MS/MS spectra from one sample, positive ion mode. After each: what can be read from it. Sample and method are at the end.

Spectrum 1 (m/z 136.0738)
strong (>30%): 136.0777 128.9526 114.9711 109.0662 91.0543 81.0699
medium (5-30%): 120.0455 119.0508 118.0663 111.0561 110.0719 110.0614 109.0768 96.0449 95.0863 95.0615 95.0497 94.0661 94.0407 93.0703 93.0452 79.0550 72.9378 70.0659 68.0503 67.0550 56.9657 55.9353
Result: Tentative composition C6H11NNaO+. Another ion of the same compound would help confirm this. Eluted at 1.2 min.

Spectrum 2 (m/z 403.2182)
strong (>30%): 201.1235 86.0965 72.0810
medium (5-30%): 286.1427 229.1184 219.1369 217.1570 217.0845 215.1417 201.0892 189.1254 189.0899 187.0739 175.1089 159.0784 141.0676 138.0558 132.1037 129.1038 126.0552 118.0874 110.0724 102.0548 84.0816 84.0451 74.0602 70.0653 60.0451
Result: C17H31N4O7+; most likely C17H30N4O7 as [M+H]+. No structure assigned. Likely class: Polypeptides. A better scan would help confirm this. Eluted at 1.2 min.
Peak formulas, by exact mass: 229.1184: C10H17N2O4+; 201.1235: C9H17N2O3+; 187.0739: C10H9N3O+•; 175.1089: C7H15N2O3+; 159.0784: C9H9N3+•; 138.0558: C7H8NO2+; 126.0552: C6H8NO2+; 118.0874: C5H12NO2+; 102.0548: C4H8NO2+; 86.0965: C5H12N+; 84.0816: C5H10N+; 84.0451: C4H6NO+; 74.0602: C3H8NO+; 72.0810: C4H10N+; 70.0653: C4H8N+; 60.0451: C2H6NO+

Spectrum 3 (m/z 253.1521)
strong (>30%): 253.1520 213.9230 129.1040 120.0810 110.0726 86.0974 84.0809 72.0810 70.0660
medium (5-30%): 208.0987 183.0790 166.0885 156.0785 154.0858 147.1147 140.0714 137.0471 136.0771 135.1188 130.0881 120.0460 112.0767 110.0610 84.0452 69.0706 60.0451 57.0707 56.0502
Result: C11H22N2NaO3+; most likely C11H22N2O3 as [M+Na]+. No structure assigned. Likely class: Carboxylic acids and derivatives. Eluted at 1.2 min.
Peak formulas, by exact mass: 253.1520: C11H22N2NaO3+ (precursor); 154.0858: C8H12NO2+; 140.0714: C7H10NO2+; 120.0810: C8H10N+; 110.0610: C6H8NO+; 86.0974: C5H12N+; 84.0809: C5H10N+; 84.0452: C4H6NO+; 72.0810: C4H10N+; 70.0660: C4H8N+; 69.0706: C5H9+; 60.0451: C2H6NO+; 57.0707: C4H9+; 56.0502: C3H6N+

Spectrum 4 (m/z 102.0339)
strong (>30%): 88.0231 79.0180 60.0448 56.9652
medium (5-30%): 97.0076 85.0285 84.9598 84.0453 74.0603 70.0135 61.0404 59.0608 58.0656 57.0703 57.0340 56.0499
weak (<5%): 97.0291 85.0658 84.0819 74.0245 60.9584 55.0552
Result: Unassigned. Eluted at 1.2 min.

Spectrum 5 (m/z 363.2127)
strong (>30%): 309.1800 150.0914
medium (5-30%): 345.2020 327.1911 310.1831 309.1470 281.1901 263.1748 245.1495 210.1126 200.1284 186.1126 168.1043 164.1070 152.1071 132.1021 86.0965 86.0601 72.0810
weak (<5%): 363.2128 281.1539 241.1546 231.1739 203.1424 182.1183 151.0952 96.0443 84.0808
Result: C16H31N2O7+; most likely C16H30N2O7 as [M+H]+. No structure assigned. Eluted at 1.2 min.
Peak formulas, by exact mass: 363.2128: C16H31N2O7+ (precursor); 345.2020: C16H29N2O6+; 327.1911: C16H27N2O5+; 309.1800: C16H25N2O4+; 263.1748: C15H23N2O2+; 245.1495: C11H21N2O4+; 241.1546: C12H21N2O3+; 203.1424: C14H19O+; 200.1284: C10H18NO3+; 186.1126: C9H16NO3+; 164.1070: C10H14NO+; 152.1071: C9H14NO+; 150.0914: C9H12NO+; 132.1021: C6H14NO2+; 96.0443: C5H6NO+; 86.0965: C5H12N+; 86.0601: C4H8NO+; 84.0808: C5H10N+; 72.0810: C4H10N+

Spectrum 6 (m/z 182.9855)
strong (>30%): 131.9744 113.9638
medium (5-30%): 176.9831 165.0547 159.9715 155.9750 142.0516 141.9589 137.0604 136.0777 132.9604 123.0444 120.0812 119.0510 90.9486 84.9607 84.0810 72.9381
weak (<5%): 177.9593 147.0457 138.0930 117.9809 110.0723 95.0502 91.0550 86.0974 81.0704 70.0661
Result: Likely iron adduct ion: FeC5H7N2O2+. Eluted at 1.2 min.

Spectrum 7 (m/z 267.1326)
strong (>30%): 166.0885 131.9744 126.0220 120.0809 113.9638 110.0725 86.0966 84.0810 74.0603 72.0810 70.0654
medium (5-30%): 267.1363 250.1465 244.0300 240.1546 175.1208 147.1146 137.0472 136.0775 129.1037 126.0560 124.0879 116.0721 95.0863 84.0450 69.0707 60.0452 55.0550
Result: [M+H]+ of C13H18N2O4; a weak lead is H-Thr-Phe-OH, CC(O)C(N)C(=O)NC(Cc1ccccc1)C(=O)O or something close to it. Likely class: Carboxylic acids and derivatives. Eluted at 1.2 min.
Structure candidates for C13H18N2O4 [M+H]+, most likely first: 0.34 H-Thr-Phe-OH, CC(O)C(N)C(=O)NC(Cc1ccccc1)C(=O)O; 0.66 not listed
Peak formulas, by exact mass: 267.1363: C13H19N2O4+ (precursor); 126.0560: C6H8NO2+; 120.0809: C8H10N+; 95.0863: C7H11+; 86.0966: C5H12N+; 84.0810: C5H10N+; 84.0450: C4H6NO+; 74.0603: C3H8NO+; 72.0810: C4H10N+; 70.0654: C4H8N+; 69.0707: C5H9+; 60.0452: C2H6NO+; 55.0550: C4H7+

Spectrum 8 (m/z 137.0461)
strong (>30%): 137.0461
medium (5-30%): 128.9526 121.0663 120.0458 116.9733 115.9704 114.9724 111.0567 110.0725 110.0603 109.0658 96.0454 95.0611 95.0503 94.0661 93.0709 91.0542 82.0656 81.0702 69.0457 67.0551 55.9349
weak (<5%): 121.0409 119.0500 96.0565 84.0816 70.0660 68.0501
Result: Tentative composition C5H5N4O+. A better scan would help confirm this. Eluted at 1.3 min.

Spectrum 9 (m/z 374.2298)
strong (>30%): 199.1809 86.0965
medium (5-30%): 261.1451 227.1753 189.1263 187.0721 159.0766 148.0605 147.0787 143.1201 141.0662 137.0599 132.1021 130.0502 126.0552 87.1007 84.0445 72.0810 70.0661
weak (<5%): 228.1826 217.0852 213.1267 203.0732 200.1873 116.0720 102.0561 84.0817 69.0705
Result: [M+H]+ of C17H31N3O6; a weak lead is Ile-Ile-Glu, CCC(C)C(N)C(=O)NC(C(=O)NC(CCC(=O)O)C(=O)O)C(C)CC or something close to it. Eluted at 1.3 min.
Structure candidates for C17H31N3O6 [M+H]+, most likely first: 0.16 Ile-Ile-Glu, CCC(C)C(N)C(=O)NC(C(=O)NC(CCC(=O)O)C(=O)O)C(C)CC; 0.10 Leu-Leu-Glu, CC(C)CC(N)C(=O)NC(CC(C)C)C(=O)NC(CCC(=O)O)C(=O)O; 0.07 Ile-Leu-Glu, CCC(C)C(N)C(=O)NC(CC(C)C)C(=O)NC(CCC(=O)O)C(=O)O; 0.05 Leu-Ile-Glu, CCC(C)C(NC(=O)C(N)CC(C)C)C(=O)NC(CCC(=O)O)C(=O)O; 0.62 not listed
Peak formulas, by exact mass: 261.1451: C11H21N2O5+; 227.1753: C12H23N2O2+; 199.1809: C11H23N2O+; 187.0721: C7H11N2O4+; 159.0766: C6H11N2O3+; 148.0605: C5H10NO4+; 141.0662: C6H9N2O2+; 137.0599: C8H9O2+; 132.1021: C6H14NO2+; 130.0502: C5H8NO3+; 126.0552: C6H8NO2+; 102.0561: C4H8NO2+; 86.0965: C5H12N+; 84.0817: C5H10N+; 84.0445: C4H6NO+; 72.0810: C4H10N+; 70.0661: C4H8N+

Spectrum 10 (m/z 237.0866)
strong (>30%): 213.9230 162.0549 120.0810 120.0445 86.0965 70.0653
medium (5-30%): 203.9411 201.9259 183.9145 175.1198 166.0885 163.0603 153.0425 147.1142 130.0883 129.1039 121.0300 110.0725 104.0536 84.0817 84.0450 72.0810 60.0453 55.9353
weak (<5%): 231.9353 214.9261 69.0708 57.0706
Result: [M+H]+ of C11H12N2O4; best candidate, uncertain: 2-[(4-acetamidobenzoyl)amino]acetic acid, CC(=O)Nc1ccc(C(=O)NCC(=O)O)cc1. Likely class: Benzene and substituted derivatives. Eluted at 1.3 min.
Structure candidates for C11H12N2O4 [M+H]+, most likely first: 0.70 2-[(4-acetamidobenzoyl)amino]acetic acid, CC(=O)Nc1ccc(C(=O)NCC(=O)O)cc1; 0.30 not listed
Peak formulas, by exact mass: 162.0549: C9H8NO2+; 153.0425: C7H7NO3+•; 120.0810: C8H10N+; 120.0445: C7H6NO+; 84.0817: C5H10N+; 84.0450: C4H6NO+; 70.0653: C4H8N+; 69.0708: C5H9+; 60.0453: C2H6NO+; 57.0706: C4H9+

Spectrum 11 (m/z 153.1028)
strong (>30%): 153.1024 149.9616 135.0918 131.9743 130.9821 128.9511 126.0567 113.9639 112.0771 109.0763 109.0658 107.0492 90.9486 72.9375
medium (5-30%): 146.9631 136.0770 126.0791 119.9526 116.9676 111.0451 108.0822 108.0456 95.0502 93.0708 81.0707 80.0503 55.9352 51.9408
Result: Tentative composition C8H13N2O+. Eluted at 1.3 min.

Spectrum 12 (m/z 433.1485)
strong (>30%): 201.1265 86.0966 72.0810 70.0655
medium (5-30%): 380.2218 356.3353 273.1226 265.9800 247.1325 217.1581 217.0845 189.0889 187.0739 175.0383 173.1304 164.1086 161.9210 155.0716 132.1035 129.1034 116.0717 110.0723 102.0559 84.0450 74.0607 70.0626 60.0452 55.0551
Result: Low-mass fragments fit 129.1034 C6H13N2O+, 116.0717 C5H10NO2+, 102.0559 C4H8NO2+, 86.0966 C5H12N+, 84.0450 C4H6NO+, 74.0607 C3H8NO+, 72.0810 C4H10N+, 70.0655 C4H8N+, 60.0452 C2H6NO+, 55.0551 C4H7+. Often a marker: 86.0966 (leucine or isoleucine immonium), 84.0450 (glutamate or glutamine fragment), 70.0655 (proline immonium); isomers are possible. Eluted at 1.3 min.

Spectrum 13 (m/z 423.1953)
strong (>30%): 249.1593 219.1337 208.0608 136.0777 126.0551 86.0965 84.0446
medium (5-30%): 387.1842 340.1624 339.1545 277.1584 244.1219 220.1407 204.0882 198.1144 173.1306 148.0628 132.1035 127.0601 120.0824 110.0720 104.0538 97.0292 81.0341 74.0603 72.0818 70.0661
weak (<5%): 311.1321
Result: Low-mass fragments fit 97.0292 C5H5O2+, 86.0965 C5H12N+, 84.0446 C4H6NO+, 81.0341 C5H5O+, 74.0603 C3H8NO+, 72.0818 C4H10N+, 70.0661 C4H8N+. Often a marker: 86.0965 (leucine or isoleucine immonium), 84.0446 (glutamate or glutamine fragment); isomers are possible. Eluted at 1.3 min.

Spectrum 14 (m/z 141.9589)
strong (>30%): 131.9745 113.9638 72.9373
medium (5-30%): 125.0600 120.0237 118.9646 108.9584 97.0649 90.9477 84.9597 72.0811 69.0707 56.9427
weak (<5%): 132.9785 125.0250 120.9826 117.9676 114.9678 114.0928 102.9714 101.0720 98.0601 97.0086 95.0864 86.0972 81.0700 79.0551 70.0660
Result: Reads as inorganic or metal-containing ion. Eluted at 1.3 min.

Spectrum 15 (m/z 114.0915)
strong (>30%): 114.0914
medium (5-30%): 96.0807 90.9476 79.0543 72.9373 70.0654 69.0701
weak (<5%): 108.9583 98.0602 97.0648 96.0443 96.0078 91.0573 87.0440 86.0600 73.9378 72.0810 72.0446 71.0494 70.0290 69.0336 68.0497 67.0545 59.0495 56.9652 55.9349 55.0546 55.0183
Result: Ion formula C6H12NO+; adduct and structure open. Eluted at 1.3 min.

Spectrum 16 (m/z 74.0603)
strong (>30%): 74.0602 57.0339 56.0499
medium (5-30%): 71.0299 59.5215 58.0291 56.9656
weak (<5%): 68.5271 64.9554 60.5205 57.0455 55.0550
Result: Ion formula C3H8NO+; adduct and structure open. Possibly formed in the source. Eluted at 1.4 min.
Peak formulas, by exact mass: 74.0602: C3H8NO+ (precursor); 58.0291: C2H4NO+; 57.0339: C3H5O+; 56.0499: C3H6N+

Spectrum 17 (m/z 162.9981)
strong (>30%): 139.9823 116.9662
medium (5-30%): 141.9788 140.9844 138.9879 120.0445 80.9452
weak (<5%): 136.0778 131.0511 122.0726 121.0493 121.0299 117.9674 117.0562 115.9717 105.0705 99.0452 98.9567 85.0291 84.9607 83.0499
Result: Reads as inorganic or metal-containing ion. Eluted at 1.4 min.

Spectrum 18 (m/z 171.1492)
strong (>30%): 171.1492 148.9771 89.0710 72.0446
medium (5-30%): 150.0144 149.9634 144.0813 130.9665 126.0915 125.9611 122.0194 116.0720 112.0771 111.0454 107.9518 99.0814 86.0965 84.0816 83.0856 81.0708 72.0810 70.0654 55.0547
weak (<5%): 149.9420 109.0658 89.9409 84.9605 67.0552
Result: [M+H]+ of C9H18N2O; best candidate, uncertain: 3-Cyclohexyl-1,1-dimethylurea, CN(C)C(=O)NC1CCCCC1. Eluted at 1.4 min.
Structure candidates for C9H18N2O [M+H]+, most likely first: 0.60 3-Cyclohexyl-1,1-dimethylurea, CN(C)C(=O)NC1CCCCC1; 0.40 not listed
Peak formulas, by exact mass: 171.1492: C9H19N2O+ (precursor); 126.0915: C7H12NO+; 99.0814: C6H11O+; 89.0710: C3H9N2O+; 86.0965: C5H12N+; 84.0816: C5H10N+; 83.0856: C6H11+; 81.0708: C6H9+; 72.0810: C4H10N+; 72.0446: C3H6NO+; 70.0654: C4H8N+; 67.0552: C5H7+; 55.0547: C4H7+

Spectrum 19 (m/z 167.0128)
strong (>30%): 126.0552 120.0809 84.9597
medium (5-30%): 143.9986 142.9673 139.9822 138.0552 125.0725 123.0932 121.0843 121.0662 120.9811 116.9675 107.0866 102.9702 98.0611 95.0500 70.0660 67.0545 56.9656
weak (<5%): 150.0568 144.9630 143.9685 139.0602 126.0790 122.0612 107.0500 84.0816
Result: Likely calcium adduct ion: CaC5H7N2O2+. A better scan would help confirm this. Eluted at 1.4 min.

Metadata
Species: Mus musculus
Mass spectrometer: Q-Exactive
Preparation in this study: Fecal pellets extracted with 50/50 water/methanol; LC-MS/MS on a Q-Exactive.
Run details: medium: high-fat diet; cage: 4; genotype: LDLR knockout; setting: On counter; treatment: room air control; dose: 8 weeks; time: collection 16; extract: 50/50 water/methanol; material: feces; latitude and longitude as deposited: 32.84 N, 117.26 W
Data set: Mouse Fecal Metabolites
Tags: Mouse, Fecal, Feces
